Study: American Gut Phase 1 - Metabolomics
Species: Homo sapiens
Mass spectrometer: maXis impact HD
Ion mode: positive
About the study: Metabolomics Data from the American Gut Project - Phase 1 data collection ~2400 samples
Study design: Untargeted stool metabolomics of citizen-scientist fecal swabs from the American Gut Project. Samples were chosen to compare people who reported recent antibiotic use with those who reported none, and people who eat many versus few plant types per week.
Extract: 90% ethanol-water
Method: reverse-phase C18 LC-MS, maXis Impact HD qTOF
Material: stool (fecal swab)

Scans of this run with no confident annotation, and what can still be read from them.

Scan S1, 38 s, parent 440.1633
119.0531   11%
123.0389   7% <C2H7N2O4+>
130.0492   9% <C5H8NO3+>
132.1113   6%
136.0746   38% <C8H10NO+>
137.0632   6%
161.1334   5%
165.0550   31% <C9H9O3+>
166.0614   14% <C7H8N3O2+>
171.0742   4%
179.0810   6% <C9H11N2O2+>
182.0835   100% <C12H10N2+•>
183.0862   26%
204.0032   5%
213.0895   5%
242.0604   4%
259.0925   15% <C10H15N2O6+>
261.0910   4%
261.2651   4%
269.1213   7%
281.0667   6% <C13H13O7+>
287.8575   5%
351.1255   9%
369.1922   4%
384.9303   8%
424.0753   4%
433.2299   6%
Annotation: [M+H]+ of C19H25N3O9; a weak lead is Glu-Glu-Tyr, NC(CCC(=O)O)C(=O)NC(CCC(=O)O)C(=O)NC(Cc1ccc(O)cc1)C(=O)O or something close to it. Estimated probability 0.52.
Possible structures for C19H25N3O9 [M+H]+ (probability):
- Glu-Glu-Tyr, NC(CCC(=O)O)C(=O)NC(CCC(=O)O)C(=O)NC(Cc1ccc(O)cc1)C(=O)O (0.41)
- Glu-Tyr-Glu, NC(CCC(=O)O)C(=O)NC(Cc1ccc(O)cc1)C(=O)NC(CCC(=O)O)C(=O)O (0.03)
- other (0.56)

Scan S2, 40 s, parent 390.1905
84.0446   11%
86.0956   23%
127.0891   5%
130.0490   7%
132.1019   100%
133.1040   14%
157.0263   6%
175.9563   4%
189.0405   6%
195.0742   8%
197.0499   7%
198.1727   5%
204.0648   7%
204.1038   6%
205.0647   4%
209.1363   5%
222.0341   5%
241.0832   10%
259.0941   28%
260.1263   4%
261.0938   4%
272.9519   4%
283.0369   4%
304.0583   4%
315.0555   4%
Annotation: By mass alone: 132.1019 C6H14NO2+, 130.0490 C5H8NO3+, 86.0956 C5H12N+, 84.0446 C4H6NO+. Commonly read as 86.0956 (leucine or isoleucine immonium), though other structures fit.

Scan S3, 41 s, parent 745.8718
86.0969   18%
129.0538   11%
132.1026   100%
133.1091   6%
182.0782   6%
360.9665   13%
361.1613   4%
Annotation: By mass alone: 132.1026 C6H14NO2+, 86.0969 C5H12N+. Commonly read as 86.0969 (leucine or isoleucine immonium), though other structures fit.

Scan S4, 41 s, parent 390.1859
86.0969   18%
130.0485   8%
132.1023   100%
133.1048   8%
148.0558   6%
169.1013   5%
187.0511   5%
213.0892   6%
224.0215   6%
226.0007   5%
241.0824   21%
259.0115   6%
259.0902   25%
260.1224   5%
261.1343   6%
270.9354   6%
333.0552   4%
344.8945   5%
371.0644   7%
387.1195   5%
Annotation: By mass alone: 132.1023 C6H14NO2+, 86.0969 C5H12N+. Commonly read as 86.0969 (leucine or isoleucine immonium), though other structures fit.

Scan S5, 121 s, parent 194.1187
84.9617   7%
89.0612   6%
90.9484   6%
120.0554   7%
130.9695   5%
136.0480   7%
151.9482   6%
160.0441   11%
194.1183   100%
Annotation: Best ion formula, uncertain: C11H16NO2+. A better scan would help confirm this.

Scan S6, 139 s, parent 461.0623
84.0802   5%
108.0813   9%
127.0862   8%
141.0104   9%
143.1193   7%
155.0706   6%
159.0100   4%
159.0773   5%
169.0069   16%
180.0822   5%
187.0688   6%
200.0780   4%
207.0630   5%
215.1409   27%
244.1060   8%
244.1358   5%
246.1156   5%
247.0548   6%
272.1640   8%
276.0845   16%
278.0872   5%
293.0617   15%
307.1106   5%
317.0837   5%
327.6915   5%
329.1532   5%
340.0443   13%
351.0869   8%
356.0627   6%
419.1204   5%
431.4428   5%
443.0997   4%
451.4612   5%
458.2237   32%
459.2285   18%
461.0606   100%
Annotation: By mass alone: 155.0706 C8H11O3+, 108.0813 C7H10N+, 84.0802 C5H10N+. Commonly read as 84.0802 (lysine or pipecolate immonium), though other structures fit.

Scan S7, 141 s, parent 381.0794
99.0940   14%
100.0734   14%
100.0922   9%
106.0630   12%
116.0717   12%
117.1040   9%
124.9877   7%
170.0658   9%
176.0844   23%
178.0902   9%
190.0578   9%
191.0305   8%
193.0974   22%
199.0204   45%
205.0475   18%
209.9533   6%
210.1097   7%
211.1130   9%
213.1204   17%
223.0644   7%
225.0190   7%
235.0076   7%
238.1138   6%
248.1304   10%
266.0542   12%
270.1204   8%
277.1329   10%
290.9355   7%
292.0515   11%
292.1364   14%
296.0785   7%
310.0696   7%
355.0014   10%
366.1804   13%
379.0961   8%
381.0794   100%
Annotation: Best ion formula, uncertain: C15H18NaO10+. A better scan would help confirm this.

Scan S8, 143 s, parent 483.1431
113.0246   7%
148.0800   10%
156.0708   7%
162.9314   7%
166.0489   9% <C8H8NO3+>
169.0466   10%
220.0699   35%
221.0693   6%
235.0857   6%
238.0325   7%
238.0750   29% <C6H10F2N5O3+>
239.0849   13%
244.0957   6% <C14H14NO3+>
268.9565   7%
274.0862   6%
277.2494   6%
287.1005   6%
294.1344   6%
306.1601   6% <C16H21FN3O2+>
307.1113   100% <C13H13F2N6O+>
307.2075   6%
308.1137   25%
322.1875   6%
341.0293   7%
365.1609   6%
369.1530   6%
382.0326   7%
399.0291   8%
407.2027   9%
417.7295   6%
463.0094   7%
466.2249   6%
467.1772   6%
475.1875   12%
481.2469   8%
483.1421   33% <C19H21F2N6O7+ precursor>
Annotation: Best ion formula, uncertain: C19H21F2N6O7+. A better scan would help confirm this. Estimated probability 0.64.
Possible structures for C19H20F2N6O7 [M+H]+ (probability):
- O=C(O)C1OC(OC(Cn2cncn2)(Cn2cncn2)c2ccc(F)cc2F)C(O)C(O)C1O (0.22)
- other (0.78)

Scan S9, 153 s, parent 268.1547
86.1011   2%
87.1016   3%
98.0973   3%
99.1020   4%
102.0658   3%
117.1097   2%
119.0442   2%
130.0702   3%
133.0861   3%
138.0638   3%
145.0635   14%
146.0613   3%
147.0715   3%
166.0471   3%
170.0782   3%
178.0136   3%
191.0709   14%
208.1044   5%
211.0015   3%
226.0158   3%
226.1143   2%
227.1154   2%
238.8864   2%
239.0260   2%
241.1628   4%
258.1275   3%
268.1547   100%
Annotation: Best ion formula, uncertain: C14H22NO4+.

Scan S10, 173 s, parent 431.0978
87.0423   10%
89.0586   24% <C4H9O2+>
99.0447   8% <C5H7O2+>
103.0388   32% <C4H7O3+>
103.0753   4% <C5H11O2+>
133.0857   37%
147.0623   5%
163.0958   4%
175.0966   7%
177.1123   17%
199.0769   4%
219.1247   4%
221.1385   7%
235.1154   5%
255.0651   100% <C15H11O4+>
256.0702   11%
415.2535   55%
416.2589   11%
429.2299   8%
431.0995   8%
Annotation: Best ion formula, uncertain: C21H19O10+. Estimated probability 0.71.
Possible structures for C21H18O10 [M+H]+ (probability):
- daidzein-7-o-glucuronide, O=C(O)C1OC(Oc2ccc3c(=O)c(-c4ccc(O)cc4)coc3c2)C(O)C(O)C1O (0.18)
- other (0.82)

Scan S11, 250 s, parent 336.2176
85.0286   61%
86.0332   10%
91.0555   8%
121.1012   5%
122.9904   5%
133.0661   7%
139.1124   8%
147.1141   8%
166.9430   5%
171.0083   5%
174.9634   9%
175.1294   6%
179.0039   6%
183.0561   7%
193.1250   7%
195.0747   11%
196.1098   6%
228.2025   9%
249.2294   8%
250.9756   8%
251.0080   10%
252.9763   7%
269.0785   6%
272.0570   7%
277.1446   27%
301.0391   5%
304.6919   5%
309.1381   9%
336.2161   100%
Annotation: Ion formula C19H30NO4+; adduct and structure open.

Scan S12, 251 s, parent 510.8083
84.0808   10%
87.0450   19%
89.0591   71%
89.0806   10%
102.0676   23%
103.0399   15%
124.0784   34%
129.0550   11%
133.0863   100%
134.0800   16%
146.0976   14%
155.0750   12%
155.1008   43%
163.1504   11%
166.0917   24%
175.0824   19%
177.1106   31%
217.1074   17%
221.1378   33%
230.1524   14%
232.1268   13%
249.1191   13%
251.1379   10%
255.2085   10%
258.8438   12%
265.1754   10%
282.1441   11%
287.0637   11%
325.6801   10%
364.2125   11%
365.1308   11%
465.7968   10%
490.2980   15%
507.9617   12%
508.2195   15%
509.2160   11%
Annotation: By mass alone: 134.0800 C5H12NO3+, 133.0863 C6H13O3+, 129.0550 C6H9O3+, 89.0591 C4H9O2+, 84.0808 C5H10N+. Commonly read as 133.0863 (polyethylene glycol unit), 89.0591 (polyethylene glycol unit), though other structures fit.

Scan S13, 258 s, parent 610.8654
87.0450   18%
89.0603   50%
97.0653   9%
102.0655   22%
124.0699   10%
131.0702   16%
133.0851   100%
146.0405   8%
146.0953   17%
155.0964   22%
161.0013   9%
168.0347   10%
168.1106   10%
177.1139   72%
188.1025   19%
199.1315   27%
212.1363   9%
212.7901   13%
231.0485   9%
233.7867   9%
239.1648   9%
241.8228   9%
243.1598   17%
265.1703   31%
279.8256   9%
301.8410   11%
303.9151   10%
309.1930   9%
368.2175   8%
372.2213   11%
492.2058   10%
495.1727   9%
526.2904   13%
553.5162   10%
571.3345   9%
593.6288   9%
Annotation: By mass alone: 146.0953 C10H12N+, 131.0702 C6H11O3+, 102.0655 C3H8N3O+, 97.0653 C6H9O+, 89.0603 C4H9O2+. Commonly read as 89.0603 (polyethylene glycol unit), though other structures fit.

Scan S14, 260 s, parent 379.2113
96.9644   7%
105.0429   6%
140.9945   7%
146.0549   8%
147.0822   8%
153.1295   7%
154.0621   7%
173.0533   5%
178.0999   6%
179.0510   9%
182.0528   5%
183.0998   5%
187.0377   7% <C11H7O3+>
193.0517   7%
197.0809   100% <C10H13O4+>
198.0854   10%
199.0840   7%
210.0275   6%
243.1746   8% <C17H23O+>
289.1327   6%
321.1810   6%
329.2104   8%
333.0342   6%
345.0723   7%
347.1815   5%
361.1968   6%
369.0562   11%
377.1504   11%
Annotation: [M+H]+ of C21H30O6; best candidate, uncertain: CCCCCCCCCC(=CC1=C(C)C(=O)C(OC)=C(OC)C1=O)C(=O)O. Estimated probability 0.58.
Possible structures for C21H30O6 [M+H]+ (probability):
- CCCCCCCCCC(=CC1=C(C)C(=O)C(OC)=C(OC)C1=O)C(=O)O (0.58)
- other (0.42)

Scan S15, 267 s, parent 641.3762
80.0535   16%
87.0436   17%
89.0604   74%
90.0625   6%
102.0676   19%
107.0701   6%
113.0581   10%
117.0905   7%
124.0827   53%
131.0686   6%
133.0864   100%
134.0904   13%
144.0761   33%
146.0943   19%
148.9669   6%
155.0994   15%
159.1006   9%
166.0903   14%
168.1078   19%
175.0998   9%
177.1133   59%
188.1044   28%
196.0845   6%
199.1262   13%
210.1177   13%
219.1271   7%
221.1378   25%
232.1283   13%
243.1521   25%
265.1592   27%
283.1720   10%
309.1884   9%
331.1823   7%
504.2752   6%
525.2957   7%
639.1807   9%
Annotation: By mass alone: 144.0761 C5H10N3O2+, 133.0864 C6H13O3+, 107.0701 C4H11O3+, 89.0604 C4H9O2+, 87.0436 C4H7O2+. Commonly read as 133.0864 (polyethylene glycol unit), 89.0604 (polyethylene glycol unit), though other structures fit.

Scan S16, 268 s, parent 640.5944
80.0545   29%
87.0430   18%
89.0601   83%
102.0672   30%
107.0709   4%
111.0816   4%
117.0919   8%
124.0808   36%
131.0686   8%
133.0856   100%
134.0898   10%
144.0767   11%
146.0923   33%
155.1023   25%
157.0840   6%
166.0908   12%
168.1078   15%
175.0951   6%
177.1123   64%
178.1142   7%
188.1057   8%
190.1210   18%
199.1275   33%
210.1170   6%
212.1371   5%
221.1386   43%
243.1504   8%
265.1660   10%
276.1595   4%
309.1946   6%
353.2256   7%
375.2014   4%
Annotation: By mass alone: 89.0601 C4H9O2+, 87.0430 C4H7O2+. Commonly read as 89.0601 (polyethylene glycol unit), though other structures fit.
